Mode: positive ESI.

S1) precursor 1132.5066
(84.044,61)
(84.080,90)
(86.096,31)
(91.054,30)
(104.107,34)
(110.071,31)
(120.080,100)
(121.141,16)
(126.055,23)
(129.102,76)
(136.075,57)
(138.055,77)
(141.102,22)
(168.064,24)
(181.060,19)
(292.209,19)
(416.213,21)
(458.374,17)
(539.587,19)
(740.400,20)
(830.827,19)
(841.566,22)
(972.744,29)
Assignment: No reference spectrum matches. No formula scored well. Fragments with one fitting formula: 141.102 C7H13N2O+, 138.055 C7H8NO2+, 136.075 C8H10NO+, 129.102 C6H13N2O+, 126.055 C6H8NO2+, 120.080 C8H10N+, 110.071 C5H8N3+, 104.107 C5H14NO+, 91.054 C7H7+, 86.096 C5H12N+, 84.080 C5H10N+, 84.044 C4H6NO+. Often a marker: 136.075 (tyrosine immonium), 120.080 (phenylalanine immonium), 110.071 (histidine immonium); isomers are possible. RT = 8.5 min Collision energy 35.

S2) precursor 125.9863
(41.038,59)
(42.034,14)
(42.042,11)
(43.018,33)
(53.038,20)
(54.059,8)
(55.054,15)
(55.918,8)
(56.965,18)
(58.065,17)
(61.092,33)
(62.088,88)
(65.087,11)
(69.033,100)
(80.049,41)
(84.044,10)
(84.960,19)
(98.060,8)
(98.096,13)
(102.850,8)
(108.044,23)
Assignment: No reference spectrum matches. No formula scored well. The spectrum may be mixed. RT = 8.5 min Collision energy 35.

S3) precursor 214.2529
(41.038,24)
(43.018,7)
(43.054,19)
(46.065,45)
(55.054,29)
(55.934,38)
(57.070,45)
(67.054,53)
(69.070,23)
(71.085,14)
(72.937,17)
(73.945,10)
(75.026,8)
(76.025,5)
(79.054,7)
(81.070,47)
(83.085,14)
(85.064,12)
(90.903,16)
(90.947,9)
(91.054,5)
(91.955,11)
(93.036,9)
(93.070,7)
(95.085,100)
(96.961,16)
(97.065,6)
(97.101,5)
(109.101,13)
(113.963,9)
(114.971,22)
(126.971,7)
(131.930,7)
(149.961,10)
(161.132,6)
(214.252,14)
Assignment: Likely formula C14H31N ([M+H]+, ion C14H32N+). RT = 8.3 min Collision energy 35.

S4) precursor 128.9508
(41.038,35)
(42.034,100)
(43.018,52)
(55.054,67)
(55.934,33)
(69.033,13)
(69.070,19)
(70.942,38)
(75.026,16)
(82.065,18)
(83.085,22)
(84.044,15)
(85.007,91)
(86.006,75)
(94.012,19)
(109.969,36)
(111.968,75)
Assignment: Tentative composition C2H3Cl2O2+. The call may need more than this one scan. Much of the strong signal is not assigned to this ion. RT = 8.4 min Collision energy 35.

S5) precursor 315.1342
(53.930,10)
(55.018,23) C3H3O+
(67.054,19) C5H7+
(70.992,8)
(81.070,21) C6H9+
(85.065,11) C5H9O+
(91.054,12) C7H7+
(93.995,11)
(95.085,11) C7H11+
(96.044,28) C5H6NO+
(100.039,13) C4H6NO2+
(104.107,13)
(109.101,11) C8H13+
(110.060,12) C6H8NO+
(111.044,14) C6H7O2+
(117.070,11) C9H9+
(120.080,11) C8H10N+
(121.101,13) C9H13+
(122.060,12) C7H8NO+
(133.974,9)
(136.075,54) C8H10NO+
(138.055,19) C7H8NO2+
(148.076,21) C9H10NO+
(150.091,29) C9H12NO+
(152.071,10) C8H10NO2+
(160.075,15) C10H10NO+
(161.070,14) C9H9N2O+
(174.091,23) C11H12NO+
(216.101,12) C13H14NO2+
(223.102,9)
(245.128,12) C14H17N2O2+
(273.908,11)
(313.240,10)
(315.133,100) precursor
Assignment: Tentative composition C17H19N2O4+. A better scan would help confirm this. RT = 8.4 min Collision energy 35.

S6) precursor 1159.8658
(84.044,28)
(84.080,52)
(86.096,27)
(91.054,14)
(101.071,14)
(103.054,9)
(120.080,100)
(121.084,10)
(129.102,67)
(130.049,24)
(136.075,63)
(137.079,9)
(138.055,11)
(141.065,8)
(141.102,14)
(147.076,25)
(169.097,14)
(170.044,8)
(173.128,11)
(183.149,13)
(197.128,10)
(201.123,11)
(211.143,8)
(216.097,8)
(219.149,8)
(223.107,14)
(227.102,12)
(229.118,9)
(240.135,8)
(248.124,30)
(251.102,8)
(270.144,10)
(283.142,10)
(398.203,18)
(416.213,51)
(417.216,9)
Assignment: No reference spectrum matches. No formula scored well. Fragments with one fitting formula: 173.128 C8H17N2O2+, 170.044 C7H8NO4+, 169.097 C8H13N2O2+, 147.076 C5H11N2O3+, 141.102 C7H13N2O+, 141.065 C6H9N2O2+, 138.055 C7H8NO2+, 136.075 C8H10NO+, 130.049 C5H8NO3+, 129.102 C6H13N2O+, 120.080 C8H10N+, 103.054 C8H7+, 101.071 C4H9N2O+, 91.054 C7H7+, 86.096 C5H12N+, 84.080 C5H10N+, 84.044 C4H6NO+. Often a marker: 136.075 (tyrosine immonium), 120.080 (phenylalanine immonium), 86.096 (leucine or isoleucine immonium); isomers are possible. The spectrum may be mixed. RT = 8.4 min Collision energy 35.

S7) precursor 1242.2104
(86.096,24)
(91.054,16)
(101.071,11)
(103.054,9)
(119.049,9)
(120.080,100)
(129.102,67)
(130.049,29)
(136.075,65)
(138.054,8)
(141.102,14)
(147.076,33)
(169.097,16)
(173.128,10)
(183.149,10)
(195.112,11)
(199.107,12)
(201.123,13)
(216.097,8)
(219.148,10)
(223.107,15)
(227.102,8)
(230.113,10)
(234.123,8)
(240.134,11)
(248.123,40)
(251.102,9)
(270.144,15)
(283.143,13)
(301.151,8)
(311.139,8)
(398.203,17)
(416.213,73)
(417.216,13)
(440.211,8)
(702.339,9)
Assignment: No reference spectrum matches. No formula scored well. Fragments with one fitting formula: 173.128 C8H17N2O2+, 169.097 C8H13N2O2+, 147.076 C5H11N2O3+, 141.102 C7H13N2O+, 138.054 C7H8NO2+, 136.075 C8H10NO+, 130.049 C5H8NO3+, 129.102 C6H13N2O+, 120.080 C8H10N+, 103.054 C8H7+, 101.071 C4H9N2O+, 91.054 C7H7+, 86.096 C5H12N+. Often a marker: 136.075 (tyrosine immonium), 120.080 (phenylalanine immonium), 91.054 (benzyl or tropylium); isomers are possible. The spectrum may be mixed. RT = 8.4 min Collision energy 35.

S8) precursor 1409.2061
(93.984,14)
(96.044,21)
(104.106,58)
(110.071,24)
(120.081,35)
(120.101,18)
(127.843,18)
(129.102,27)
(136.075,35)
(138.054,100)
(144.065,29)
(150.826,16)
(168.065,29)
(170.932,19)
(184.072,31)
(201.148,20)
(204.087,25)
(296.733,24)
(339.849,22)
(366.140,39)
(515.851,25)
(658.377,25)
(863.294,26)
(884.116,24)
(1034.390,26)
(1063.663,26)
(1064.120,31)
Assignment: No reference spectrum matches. No formula scored well. Fragments with one fitting formula: 168.065 C8H10NO3+, 144.065 C6H10NO3+, 138.054 C7H8NO2+, 136.075 C8H10NO+, 129.102 C6H13N2O+, 120.081 C8H10N+, 110.071 C5H8N3+, 104.106 C5H14NO+, 96.044 C5H6NO+. Often a marker: 136.075 (tyrosine immonium), 120.081 (phenylalanine immonium), 110.071 (histidine immonium); isomers are possible. RT = 8.5 min Collision energy 35.

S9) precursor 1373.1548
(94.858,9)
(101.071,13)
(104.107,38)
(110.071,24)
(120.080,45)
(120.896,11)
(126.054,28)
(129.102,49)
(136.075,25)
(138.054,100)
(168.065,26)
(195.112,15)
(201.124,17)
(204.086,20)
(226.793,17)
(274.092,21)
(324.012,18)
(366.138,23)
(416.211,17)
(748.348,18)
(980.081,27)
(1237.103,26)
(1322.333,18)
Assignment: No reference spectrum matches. No formula scored well. Fragments with one fitting formula: 168.065 C8H10NO3+, 138.054 C7H8NO2+, 136.075 C8H10NO+, 129.102 C6H13N2O+, 126.054 C6H8NO2+, 120.080 C8H10N+, 110.071 C5H8N3+, 104.107 C5H14NO+, 101.071 C4H9N2O+. Often a marker: 136.075 (tyrosine immonium), 120.080 (phenylalanine immonium), 110.071 (histidine immonium); isomers are possible. RT = 8.5 min Collision energy 35.

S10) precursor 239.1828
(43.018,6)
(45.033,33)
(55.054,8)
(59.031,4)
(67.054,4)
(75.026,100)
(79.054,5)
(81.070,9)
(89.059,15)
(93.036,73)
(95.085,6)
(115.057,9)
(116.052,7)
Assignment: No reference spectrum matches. No formula scored well. Fragments with one fitting formula: 95.085 C7H11+, 81.070 C6H9+, 55.054 C4H7+. RT = 8.5 min Collision energy 35.

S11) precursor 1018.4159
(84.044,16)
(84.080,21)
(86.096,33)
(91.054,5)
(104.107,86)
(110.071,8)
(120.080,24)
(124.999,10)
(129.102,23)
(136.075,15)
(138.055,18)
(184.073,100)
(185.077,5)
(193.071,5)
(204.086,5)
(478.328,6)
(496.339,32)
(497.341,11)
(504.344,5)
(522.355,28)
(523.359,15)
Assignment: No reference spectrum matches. No formula scored well. Fragments with one fitting formula: 138.055 C7H8NO2+, 136.075 C8H10NO+, 129.102 C6H13N2O+, 120.080 C8H10N+, 110.071 C5H8N3+, 104.107 C5H14NO+, 91.054 C7H7+, 86.096 C5H12N+, 84.080 C5H10N+, 84.044 C4H6NO+. Often a marker: 136.075 (tyrosine immonium), 120.080 (phenylalanine immonium), 104.107 (choline); isomers are possible. RT = 8.6 min Collision energy 35.

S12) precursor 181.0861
(41.038,21) C3H5+
(43.018,56) C2H3O+
(43.054,47) C3H7+
(55.054,13) C4H7+
(56.965,15)
(57.033,9) C3H5O+
(57.935,100)
(65.038,31) C5H5+
(66.046,4)
(67.054,20) C5H7+
(69.033,7) C4H5O+
(71.049,38) C4H7O+
(79.054,22) C6H7+
(81.070,8) C6H9+
(83.049,9) C5H7O+
(91.054,16) C7H7+
(93.033,8) C6H5O+
(93.070,14) C7H9+
(95.049,12) C6H7O+
(95.085,13) C7H11+
(98.961,28)
(107.085,10) C8H11+
(108.057,7)
(116.971,54)
(121.028,13) C7H5O2+
(123.080,10) C8H11O+
(126.967,7)
(135.044,8) C8H7O2+
(135.080,5) C9H11O+
(139.038,19) C7H7O3+
(139.987,13)
(152.046,4)
(153.054,7) C8H9O3+
(163.075,11) C10H11O2+
(181.085,38) precursor
Assignment: Ion formula C10H13O3+; adduct and structure open. RT = 8.4 min Collision energy 35.

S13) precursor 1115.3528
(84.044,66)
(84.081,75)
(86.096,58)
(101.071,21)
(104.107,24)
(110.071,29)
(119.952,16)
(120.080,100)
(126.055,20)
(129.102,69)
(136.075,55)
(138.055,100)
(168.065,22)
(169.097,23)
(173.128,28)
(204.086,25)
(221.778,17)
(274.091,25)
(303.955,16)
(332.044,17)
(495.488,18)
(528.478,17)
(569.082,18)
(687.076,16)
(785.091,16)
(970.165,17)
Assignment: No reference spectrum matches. No formula scored well. Fragments with one fitting formula: 173.128 C8H17N2O2+, 169.097 C8H13N2O2+, 168.065 C8H10NO3+, 138.055 C7H8NO2+, 136.075 C8H10NO+, 129.102 C6H13N2O+, 126.055 C6H8NO2+, 120.080 C8H10N+, 110.071 C5H8N3+, 104.107 C5H14NO+, 101.071 C4H9N2O+, 86.096 C5H12N+, 84.081 C5H10N+, 84.044 C4H6NO+. Often a marker: 136.075 (tyrosine immonium), 120.080 (phenylalanine immonium), 110.071 (histidine immonium); isomers are possible. RT = 8.5 min Collision energy 35.

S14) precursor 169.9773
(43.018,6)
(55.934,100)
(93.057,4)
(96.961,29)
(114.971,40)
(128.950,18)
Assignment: Reads as inorganic or metal-containing ion. RT = 8.4 min Collision energy 35.

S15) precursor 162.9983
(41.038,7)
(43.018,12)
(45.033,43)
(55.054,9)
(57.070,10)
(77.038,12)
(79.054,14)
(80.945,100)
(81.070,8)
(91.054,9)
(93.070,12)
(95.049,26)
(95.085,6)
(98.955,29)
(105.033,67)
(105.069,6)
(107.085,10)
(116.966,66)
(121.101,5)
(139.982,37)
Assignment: Reads as inorganic or metal-containing ion. RT = 8.4 min Collision energy 35.

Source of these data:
Organism or sample type: Homo sapiens
Acquired on: Thermo Orbitrap Fusion Lumos Tribrid
Sample metadata: time: day 28 after CAR T infusion; material: bone marrow serum; treatment: CD19 CAR T cell therapy; clinical group: leukemia, long-term responder to CD19 CAR T therapy; method: reversed-phase positive; sample source: Bone marrow serum
Title: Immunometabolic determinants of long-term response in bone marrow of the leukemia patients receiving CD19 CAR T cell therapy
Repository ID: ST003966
